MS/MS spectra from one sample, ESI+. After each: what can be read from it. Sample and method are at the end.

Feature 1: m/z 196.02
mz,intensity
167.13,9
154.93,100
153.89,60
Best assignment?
Reads as inorganic or metal-containing ion. Estimated probability 0.65. tR 21.4 min.

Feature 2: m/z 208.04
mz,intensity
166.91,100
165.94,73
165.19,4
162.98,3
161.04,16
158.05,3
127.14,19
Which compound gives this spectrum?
Reads as inorganic or metal-containing ion. Estimated probability 0.80. tR 21.4 min.

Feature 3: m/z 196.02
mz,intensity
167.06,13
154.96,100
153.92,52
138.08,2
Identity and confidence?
Reads as inorganic or metal-containing ion. This scan alone may not settle the call. Estimated probability 0.78. tR 21.4 min.

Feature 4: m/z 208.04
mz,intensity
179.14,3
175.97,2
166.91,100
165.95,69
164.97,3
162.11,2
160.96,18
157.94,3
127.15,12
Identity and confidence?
Reads as inorganic or metal-containing ion. Estimated probability 0.80. tR 21.5 min.

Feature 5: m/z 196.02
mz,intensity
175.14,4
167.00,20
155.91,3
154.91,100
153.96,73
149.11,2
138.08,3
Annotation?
Reads as inorganic or metal-containing ion. This scan alone may not settle the call. Estimated probability 0.78. tR 21.5 min.

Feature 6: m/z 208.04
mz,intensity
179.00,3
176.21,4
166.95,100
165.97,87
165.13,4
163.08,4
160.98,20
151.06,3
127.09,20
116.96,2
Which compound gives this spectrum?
Reads as inorganic or metal-containing ion. This scan alone may not settle the call. Estimated probability 0.78. tR 21.5 min.

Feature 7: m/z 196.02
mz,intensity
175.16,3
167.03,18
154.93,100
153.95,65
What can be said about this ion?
Reads as inorganic or metal-containing ion. This scan alone may not settle the call. Estimated probability 0.78. tR 21.5 min.

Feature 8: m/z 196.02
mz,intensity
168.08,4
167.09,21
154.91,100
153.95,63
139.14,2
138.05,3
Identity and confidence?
Reads as inorganic or metal-containing ion. This scan alone may not settle the call. Estimated probability 0.78. tR 21.5 min.

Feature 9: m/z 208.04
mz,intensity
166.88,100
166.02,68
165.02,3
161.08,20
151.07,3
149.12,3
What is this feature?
Reads as inorganic or metal-containing ion. This scan alone may not settle the call. Estimated probability 0.78. tR 21.5 min.

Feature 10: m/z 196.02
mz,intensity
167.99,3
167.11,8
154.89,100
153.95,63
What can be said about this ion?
Reads as inorganic or metal-containing ion. Estimated probability 0.65. tR 21.5 min.

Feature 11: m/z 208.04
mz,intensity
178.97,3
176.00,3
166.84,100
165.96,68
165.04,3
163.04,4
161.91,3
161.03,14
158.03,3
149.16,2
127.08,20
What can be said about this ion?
Reads as inorganic or metal-containing ion. Estimated probability 0.80. tR 21.5 min.

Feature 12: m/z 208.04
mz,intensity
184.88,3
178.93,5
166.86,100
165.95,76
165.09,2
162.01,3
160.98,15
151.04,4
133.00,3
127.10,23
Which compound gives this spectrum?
Reads as inorganic or metal-containing ion. Estimated probability 0.80. tR 21.5 min.

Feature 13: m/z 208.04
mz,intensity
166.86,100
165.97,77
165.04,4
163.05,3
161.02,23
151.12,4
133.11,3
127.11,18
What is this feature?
Reads as inorganic or metal-containing ion. Estimated probability 0.80. tR 21.6 min.

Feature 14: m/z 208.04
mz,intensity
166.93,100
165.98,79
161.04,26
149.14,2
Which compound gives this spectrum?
Reads as inorganic or metal-containing ion. This scan alone may not settle the call. Estimated probability 0.71. tR 21.6 min.

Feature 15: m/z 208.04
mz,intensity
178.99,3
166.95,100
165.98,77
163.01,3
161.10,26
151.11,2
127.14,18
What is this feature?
Reads as inorganic or metal-containing ion. This scan alone may not settle the call. Estimated probability 0.76. tR 21.6 min.

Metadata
Organism or sample type: Thalassiosira pseudonana
MS platform: Thermo Scientific LTQ FT Ultra
Sample: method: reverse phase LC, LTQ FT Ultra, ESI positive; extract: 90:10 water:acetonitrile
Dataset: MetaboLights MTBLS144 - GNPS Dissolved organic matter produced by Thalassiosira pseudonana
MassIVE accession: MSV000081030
